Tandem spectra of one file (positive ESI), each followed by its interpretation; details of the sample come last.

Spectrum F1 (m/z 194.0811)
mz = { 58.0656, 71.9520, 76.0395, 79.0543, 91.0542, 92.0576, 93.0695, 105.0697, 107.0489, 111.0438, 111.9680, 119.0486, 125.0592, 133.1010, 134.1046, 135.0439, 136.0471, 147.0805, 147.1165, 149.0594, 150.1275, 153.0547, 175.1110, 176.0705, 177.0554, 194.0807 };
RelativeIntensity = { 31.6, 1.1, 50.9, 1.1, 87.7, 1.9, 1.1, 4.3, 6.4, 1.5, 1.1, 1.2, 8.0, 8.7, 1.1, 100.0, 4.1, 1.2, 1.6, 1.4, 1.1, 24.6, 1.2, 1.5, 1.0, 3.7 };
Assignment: [M+H]+ of C10H11NO3, probably Phenylacetylglycine, O=C(O)CNC(=O)Cc1ccccc1. Class: Carboxylic acids and derivatives. tR 2.1 min.
Possible structures for C10H11NO3 [M+H]+ (probability): 0.89 Phenylacetylglycine, O=C(O)CNC(=O)Cc1ccccc1 | 0.11 something else
Assigned peaks: 58.0656: C3H8N+ | 76.0395: C2H6NO2+ | 91.0542: C7H7+ benzyl/tropylium | 105.0697: C8H9+ (C2H3NO3 lost) | 107.0489: C7H7O+ (C3H5NO2 lost) | 125.0592: C7H9O2+ (C3H3NO lost) | 135.0439: C8H7O2+ (C2H5NO lost) | 153.0547: C8H9O3+ (C2H3N lost) | 194.0807: precursor

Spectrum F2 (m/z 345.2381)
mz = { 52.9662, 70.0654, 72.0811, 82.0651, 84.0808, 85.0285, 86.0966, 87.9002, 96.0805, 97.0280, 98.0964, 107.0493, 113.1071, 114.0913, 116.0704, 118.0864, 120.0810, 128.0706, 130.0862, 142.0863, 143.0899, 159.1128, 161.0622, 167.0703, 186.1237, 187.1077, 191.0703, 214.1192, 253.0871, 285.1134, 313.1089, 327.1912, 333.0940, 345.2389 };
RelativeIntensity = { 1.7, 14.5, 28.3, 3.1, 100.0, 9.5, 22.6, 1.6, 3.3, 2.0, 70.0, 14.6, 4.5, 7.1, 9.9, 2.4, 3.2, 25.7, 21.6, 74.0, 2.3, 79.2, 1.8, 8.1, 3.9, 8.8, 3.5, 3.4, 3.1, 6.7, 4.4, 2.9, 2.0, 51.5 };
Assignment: Ion formula probably C17H33N2O5+. The call may need more than this one scan. tR 2.2 min.
Assigned peaks: 70.0654: C4H8N+ | 72.0811: C4H10N+ | 84.0808: C5H10N+ | 85.0285: C4H5O2+ | 86.0966: C5H12N+ | 98.0964: C6H12N+ | 107.0493: C7H7O+ | 113.1071: C6H13N2+ | 114.0913: C6H12NO+ | 116.0704: C5H10NO2+ | 128.0706: C6H10NO2+ | 130.0862: C6H12NO2+ | 142.0863: C7H12NO2+ | 159.1128: C7H15N2O2+ | 167.0703: C9H11O3+ | 187.1077: C8H15N2O3+ | 345.2389: precursor

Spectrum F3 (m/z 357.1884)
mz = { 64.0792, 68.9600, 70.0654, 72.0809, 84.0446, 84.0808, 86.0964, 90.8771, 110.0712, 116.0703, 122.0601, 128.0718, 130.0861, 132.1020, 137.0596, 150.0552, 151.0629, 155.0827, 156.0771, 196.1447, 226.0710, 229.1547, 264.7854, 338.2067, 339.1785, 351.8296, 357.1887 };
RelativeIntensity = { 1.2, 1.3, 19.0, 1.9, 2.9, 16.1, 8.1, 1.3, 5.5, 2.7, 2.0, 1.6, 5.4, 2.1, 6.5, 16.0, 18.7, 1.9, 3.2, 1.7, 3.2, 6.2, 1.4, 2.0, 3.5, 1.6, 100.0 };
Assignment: Neutral losses: H2O to 339.1785. Fragments with one fitting formula: 156.0771 C6H10N3O2+, 132.1020 C6H14NO2+, 130.0861 C6H12NO2+, 122.0601 C7H8NO+, 116.0703 C5H10NO2+, 110.0712 C5H8N3+, 86.0964 C5H12N+, 84.0808 C5H10N+, 84.0446 C4H6NO+, 72.0809 C4H10N+, 70.0654 C4H8N+. Formula: undetermined. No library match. tR 2.1 min.

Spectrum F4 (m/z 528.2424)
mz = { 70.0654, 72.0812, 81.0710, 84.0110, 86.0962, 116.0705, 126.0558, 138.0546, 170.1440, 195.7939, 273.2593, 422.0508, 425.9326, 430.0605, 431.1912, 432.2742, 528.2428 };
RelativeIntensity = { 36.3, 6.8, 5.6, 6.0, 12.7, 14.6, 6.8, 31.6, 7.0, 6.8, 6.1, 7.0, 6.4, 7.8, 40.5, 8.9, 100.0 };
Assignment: Ion formula probably C24H35N5NaO7+. A better scan would help confirm this. tR 2.1 min.
Assigned peaks: 70.0654: C4H8N+ | 72.0812: C4H10N+ | 86.0962: C5H12N+ | 116.0705: C5H10NO2+ | 126.0558: C6H8NO2+ | 138.0546: C7H8NO2+ | 528.2428: precursor

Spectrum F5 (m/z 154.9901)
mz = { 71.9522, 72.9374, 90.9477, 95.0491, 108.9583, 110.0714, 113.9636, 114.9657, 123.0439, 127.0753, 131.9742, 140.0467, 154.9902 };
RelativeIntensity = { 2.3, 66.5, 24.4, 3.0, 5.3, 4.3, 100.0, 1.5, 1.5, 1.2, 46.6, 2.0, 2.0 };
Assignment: Reads as inorganic or metal-containing ion. tR 2.1 min.

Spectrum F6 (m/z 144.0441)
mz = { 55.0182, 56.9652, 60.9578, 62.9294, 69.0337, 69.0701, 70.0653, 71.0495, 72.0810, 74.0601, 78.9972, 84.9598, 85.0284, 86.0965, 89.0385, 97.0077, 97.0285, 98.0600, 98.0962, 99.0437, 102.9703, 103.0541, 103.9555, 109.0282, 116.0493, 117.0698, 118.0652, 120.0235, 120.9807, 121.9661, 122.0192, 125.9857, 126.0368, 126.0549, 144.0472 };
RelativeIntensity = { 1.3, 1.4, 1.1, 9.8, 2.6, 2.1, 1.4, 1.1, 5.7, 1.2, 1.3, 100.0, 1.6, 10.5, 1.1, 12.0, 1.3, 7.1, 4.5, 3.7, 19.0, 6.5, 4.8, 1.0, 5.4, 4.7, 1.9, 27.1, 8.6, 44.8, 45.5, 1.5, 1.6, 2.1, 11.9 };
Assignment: The ion is C9H6NO+. This ion alone may not settle the call. Some main peaks are unassigned, so the spectrum may be mixed. tR 2.1 min.

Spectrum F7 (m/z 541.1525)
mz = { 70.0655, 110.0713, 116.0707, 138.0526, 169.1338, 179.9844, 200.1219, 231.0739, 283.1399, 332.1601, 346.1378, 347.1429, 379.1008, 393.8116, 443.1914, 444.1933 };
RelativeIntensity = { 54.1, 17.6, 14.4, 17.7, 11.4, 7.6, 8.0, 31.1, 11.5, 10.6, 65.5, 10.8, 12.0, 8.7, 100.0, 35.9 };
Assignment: Neutral losses: C6H10O5 to 379.1008. Fragments with one fitting formula: 169.1338 C9H17N2O+, 116.0707 C5H10NO2+, 110.0713 C5H8N3+, 70.0655 C4H8N+. Formula: undetermined. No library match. tR 2.2 min.

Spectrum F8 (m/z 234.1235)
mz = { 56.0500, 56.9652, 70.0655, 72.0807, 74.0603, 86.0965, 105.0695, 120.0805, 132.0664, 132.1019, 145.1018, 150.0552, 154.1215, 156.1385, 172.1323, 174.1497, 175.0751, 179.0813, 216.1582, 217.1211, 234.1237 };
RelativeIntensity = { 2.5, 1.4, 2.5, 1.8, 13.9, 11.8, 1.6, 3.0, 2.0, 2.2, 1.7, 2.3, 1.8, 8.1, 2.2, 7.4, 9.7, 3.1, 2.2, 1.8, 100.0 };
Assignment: Ion C12H16N3O2+, likely [M+H]+ of C12H15N3O2; structure open. tR 2.1 min.
Assigned peaks: 56.0500: C3H6N+ | 70.0655: C4H8N+ | 72.0807: C4H10N+ | 74.0603: C3H8NO+ | 86.0965: C5H12N+ | 105.0695: C8H9+ | 120.0805: C8H10N+ | 145.1018: C11H13+ (CH3N3O2 lost) | 150.0552: C8H8NO2+ (C4H8N2 lost) | 175.0751: C11H11O2+ (CH5N3 lost) | 179.0813: C9H11N2O2+ (C3H5N lost) | 217.1211: C12H15N3O+• | 234.1237: precursor

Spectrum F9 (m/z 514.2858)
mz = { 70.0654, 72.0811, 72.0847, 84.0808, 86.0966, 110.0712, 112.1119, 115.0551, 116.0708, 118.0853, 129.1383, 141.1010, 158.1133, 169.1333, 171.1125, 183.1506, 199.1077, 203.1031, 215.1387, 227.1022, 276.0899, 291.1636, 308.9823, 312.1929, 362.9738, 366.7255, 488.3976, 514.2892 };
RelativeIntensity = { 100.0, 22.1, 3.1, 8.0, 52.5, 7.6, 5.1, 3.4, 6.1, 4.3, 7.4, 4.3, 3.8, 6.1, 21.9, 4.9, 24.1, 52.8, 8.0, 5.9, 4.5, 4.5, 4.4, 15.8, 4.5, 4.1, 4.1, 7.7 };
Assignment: Fragments with one fitting formula: 171.1125 C8H15N2O2+, 169.1333 C9H17N2O+, 129.1383 C7H17N2+, 116.0708 C5H10NO2+, 112.1119 C7H14N+, 110.0712 C5H8N3+, 86.0966 C5H12N+, 84.0808 C5H10N+, 72.0811 C4H10N+, 70.0654 C4H8N+. Formula: undetermined. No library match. tR 2.2 min.

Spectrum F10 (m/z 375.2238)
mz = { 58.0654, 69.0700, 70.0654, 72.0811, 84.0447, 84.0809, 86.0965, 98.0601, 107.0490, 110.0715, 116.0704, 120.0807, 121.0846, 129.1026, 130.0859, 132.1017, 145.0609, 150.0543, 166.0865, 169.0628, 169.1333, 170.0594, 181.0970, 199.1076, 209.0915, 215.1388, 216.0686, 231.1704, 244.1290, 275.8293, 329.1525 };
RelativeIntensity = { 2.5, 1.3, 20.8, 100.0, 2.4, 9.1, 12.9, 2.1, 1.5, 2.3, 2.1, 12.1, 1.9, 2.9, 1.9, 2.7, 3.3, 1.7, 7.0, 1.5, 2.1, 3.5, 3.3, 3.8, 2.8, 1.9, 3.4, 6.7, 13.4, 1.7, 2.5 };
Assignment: Ion C16H31N4O6+, likely [M+H]+ of C16H30N4O6; structure open. tR 2.2 min.
Assigned peaks: 70.0654: C4H8N+ | 72.0811: C4H10N+ | 84.0809: C5H10N+ | 86.0965: C5H12N+ | 120.0807: C8H10N+ | 166.0865: C9H12NO2+ | 231.1704: C11H23N2O3+ | 244.1290: C10H18N3O4+

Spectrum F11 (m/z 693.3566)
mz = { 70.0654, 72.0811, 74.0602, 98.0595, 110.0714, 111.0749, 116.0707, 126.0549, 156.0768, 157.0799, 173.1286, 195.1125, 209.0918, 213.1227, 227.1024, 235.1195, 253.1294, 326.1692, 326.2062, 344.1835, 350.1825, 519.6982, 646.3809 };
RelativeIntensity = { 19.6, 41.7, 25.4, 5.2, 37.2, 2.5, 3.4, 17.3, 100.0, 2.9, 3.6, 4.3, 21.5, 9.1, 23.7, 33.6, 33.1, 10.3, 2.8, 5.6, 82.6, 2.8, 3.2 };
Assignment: Ion C31H49N8O10+, likely [M+H]+ of C31H48N8O10; structure open. tR 2.1 min.
Possible structures for C31H48N8O10 [M+H]+ (probability): 0.19 CC(=O)NC(C(=O)NC(C(=O)NC(C(=O)N1CCCC1C(=O)N1CCCC1C(=O)NC(Cc1cnc[nH]1)C(=O)O)C(C)C)C(C)O)C(C)O (in silico) | 0.81 something else
Assigned peaks: 70.0654: C4H8N+ | 72.0811: C4H10N+ | 74.0602: C3H8NO+ | 98.0595: C5H8NO+ | 110.0714: C5H8N3+ | 126.0549: C6H8NO2+ | 156.0768: C6H10N3O2+ | 195.1125: C10H15N2O2+ | 209.0918: C10H13N2O3+ | 213.1227: C10H17N2O3+ | 227.1024: C10H15N2O4+ | 235.1195: C11H15N4O2+ | 253.1294: C11H17N4O3+ | 344.1835: C16H22N7O2+ | 350.1825: C16H24N5O4+

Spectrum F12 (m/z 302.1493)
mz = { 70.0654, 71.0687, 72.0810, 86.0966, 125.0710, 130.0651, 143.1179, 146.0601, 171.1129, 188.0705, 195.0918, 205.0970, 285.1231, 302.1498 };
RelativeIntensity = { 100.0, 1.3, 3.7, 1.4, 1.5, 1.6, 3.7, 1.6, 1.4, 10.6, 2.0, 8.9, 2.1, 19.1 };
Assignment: [M+H]+ of C16H19N3O3; a weak lead is prolyltryptophan, O=C(O)C(Cc1c[nH]c2ccccc12)NC(=O)C1CCCN1 or something close to it. Class: Carboxylic acids and derivatives. tR 2.1 min.
Possible structures for C16H19N3O3 [M+H]+ (probability): 0.65 prolyltryptophan, O=C(O)C(Cc1c[nH]c2ccccc12)NC(=O)C1CCCN1 | 0.35 something else
Assigned peaks: 70.0654: C4H8N+ | 188.0705: C11H10NO2+ | 205.0970: C11H13N2O2+ (C5H7NO lost) | 302.1498: precursor

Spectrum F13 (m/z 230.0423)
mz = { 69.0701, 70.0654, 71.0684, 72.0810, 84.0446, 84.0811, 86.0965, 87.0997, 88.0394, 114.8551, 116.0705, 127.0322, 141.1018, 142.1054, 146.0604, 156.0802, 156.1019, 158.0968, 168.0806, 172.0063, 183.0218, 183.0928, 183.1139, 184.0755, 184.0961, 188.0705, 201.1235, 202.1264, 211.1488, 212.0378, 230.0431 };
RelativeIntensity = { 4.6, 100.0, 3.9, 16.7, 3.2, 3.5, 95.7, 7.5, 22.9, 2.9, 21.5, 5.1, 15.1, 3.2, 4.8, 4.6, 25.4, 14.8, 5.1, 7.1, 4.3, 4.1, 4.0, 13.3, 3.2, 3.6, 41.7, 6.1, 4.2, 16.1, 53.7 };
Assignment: The ion is C10H9NNaO4+. This ion alone may not settle the call. Some main peaks are unassigned, so the spectrum may be mixed. tR 2.1 min.

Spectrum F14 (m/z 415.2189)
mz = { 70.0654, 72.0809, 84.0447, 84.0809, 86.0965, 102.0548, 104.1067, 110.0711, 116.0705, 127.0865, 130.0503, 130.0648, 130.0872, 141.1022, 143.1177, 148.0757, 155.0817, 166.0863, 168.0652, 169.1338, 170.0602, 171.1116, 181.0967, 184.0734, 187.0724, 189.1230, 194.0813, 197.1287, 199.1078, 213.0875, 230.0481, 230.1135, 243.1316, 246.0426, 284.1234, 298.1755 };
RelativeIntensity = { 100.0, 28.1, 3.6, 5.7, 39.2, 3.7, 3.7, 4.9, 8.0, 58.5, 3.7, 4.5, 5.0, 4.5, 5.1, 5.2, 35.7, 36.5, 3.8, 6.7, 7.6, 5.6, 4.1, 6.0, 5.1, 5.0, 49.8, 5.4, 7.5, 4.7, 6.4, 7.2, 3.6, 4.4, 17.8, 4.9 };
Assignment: Ion formula probably C18H31N4O7+. tR 2.2 min.
Assigned peaks: 70.0654: C4H8N+ | 72.0809: C4H10N+ | 84.0809: C5H10N+ | 86.0965: C5H12N+ | 110.0711: C5H8N3+ | 116.0705: C5H10NO2+ | 127.0865: C6H11N2O+ | 130.0648: C9H8N+ | 130.0872: C6H12NO2+ | 141.1022: C7H13N2O+ | 143.1177: C7H15N2O+ | 148.0757: C9H10NO+ | 155.0817: C7H11N2O2+ | 166.0863: C9H12NO2+ | 169.1338: C9H17N2O+ | 170.0602: C11H8NO+ | 181.0967: C9H13N2O2+ | 189.1230: C8H17N2O3+ | 194.0813: C10H12NO3+ | 197.1287: C10H17N2O2+ | 199.1078: C9H15N2O3+ | 213.0875: C9H13N2O4+ | 230.1135: C9H16N3O4+ | 284.1234: C12H18N3O5+ | 298.1755: C14H24N3O4+

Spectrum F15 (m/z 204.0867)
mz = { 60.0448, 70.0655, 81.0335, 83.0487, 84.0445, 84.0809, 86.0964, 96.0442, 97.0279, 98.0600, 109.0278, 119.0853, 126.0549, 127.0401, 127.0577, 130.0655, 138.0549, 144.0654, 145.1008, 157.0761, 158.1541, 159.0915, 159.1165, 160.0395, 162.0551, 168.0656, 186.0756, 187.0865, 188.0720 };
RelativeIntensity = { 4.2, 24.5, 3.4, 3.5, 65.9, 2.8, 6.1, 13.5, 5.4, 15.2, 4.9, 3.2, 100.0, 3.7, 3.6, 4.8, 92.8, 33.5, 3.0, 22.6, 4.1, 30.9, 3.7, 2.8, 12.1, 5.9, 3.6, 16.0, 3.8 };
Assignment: Likely N-acetylglucosamine, CC(=O)NC1C(O)OC(CO)C(O)C1O or a close isomer (C8H15NO6, [M+H-H2O]+). Class: Organooxygen compounds. tR 2.1 min.
Possible structures for C8H15NO6 [M+H-H2O]+ (probability): 0.44 N-acetylglucosamine, CC(=O)NC1C(O)OC(CO)C(O)C1O | 0.05 N-Acetyl-D-Mannosamine, CC(=O)NC(C=O)C(O)C(O)C(O)CO | 0.51 something else
Assigned peaks: 60.0448: C2H6NO+ | 70.0655: C4H8N+ | 84.0445: C4H6NO+ | 86.0964: C5H12N+ | 96.0442: C5H6NO+ | 97.0279: C5H5O2+ | 98.0600: C5H8NO+ | 109.0278: C6H5O2+ (C2H9NO3 lost) | 126.0549: C6H8NO2+ (C2H6O3 lost) | 138.0549: C7H8NO2+ (CH6O3 lost) | 144.0654: C6H10NO3+ (C2H4O2 lost) | 168.0656: C8H10NO3+ (2 H2O lost)

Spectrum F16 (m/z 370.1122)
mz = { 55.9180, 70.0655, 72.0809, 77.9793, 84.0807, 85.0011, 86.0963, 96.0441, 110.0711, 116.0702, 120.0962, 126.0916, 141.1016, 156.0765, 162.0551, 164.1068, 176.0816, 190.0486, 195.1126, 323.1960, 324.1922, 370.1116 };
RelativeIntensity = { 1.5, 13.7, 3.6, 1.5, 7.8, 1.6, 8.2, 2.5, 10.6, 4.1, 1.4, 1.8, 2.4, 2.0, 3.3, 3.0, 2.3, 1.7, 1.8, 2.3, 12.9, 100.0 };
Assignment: Neutral losses: C6H12O6 to 190.0486. Fragments with one fitting formula: 164.1068 C10H14NO+, 156.0765 C6H10N3O2+, 126.0916 C7H12NO+, 116.0702 C5H10NO2+, 110.0711 C5H8N3+, 96.0441 C5H6NO+, 86.0963 C5H12N+, 84.0807 C5H10N+, 72.0809 C4H10N+, 70.0655 C4H8N+. Formula: undetermined. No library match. tR 2.2 min.

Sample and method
Source: Homo sapiens
Mass spectrometer: Q Exactive
Preparation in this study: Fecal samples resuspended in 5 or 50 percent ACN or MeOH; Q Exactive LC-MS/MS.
Extract: 5% methanol
Material: feces
Title: Fecal characterization test dataset
Accession: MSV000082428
